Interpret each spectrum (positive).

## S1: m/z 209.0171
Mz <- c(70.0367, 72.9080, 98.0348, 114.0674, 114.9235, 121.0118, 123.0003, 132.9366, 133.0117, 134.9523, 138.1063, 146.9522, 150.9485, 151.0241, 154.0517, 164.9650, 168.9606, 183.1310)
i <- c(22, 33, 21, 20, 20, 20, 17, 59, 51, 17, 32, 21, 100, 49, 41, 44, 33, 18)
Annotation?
Reads as inorganic or metal-containing ion. (p = 0.80). RT 0.3 min.

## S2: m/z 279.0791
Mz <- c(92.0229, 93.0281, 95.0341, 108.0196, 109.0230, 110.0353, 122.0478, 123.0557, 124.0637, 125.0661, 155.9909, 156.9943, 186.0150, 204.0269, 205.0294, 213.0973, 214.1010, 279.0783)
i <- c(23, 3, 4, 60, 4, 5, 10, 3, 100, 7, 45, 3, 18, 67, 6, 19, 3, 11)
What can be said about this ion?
Unassigned. RT 2.6 min.

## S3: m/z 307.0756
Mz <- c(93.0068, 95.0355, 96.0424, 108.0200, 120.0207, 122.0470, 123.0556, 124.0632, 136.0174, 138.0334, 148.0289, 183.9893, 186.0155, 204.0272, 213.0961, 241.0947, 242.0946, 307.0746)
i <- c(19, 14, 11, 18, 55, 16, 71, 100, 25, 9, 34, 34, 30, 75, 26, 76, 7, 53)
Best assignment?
Not annotated. RT 2.6 min.

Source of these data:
Instrument: impact HD
Run type: pooled QC
Study: Human Skin Microbiome Isolates
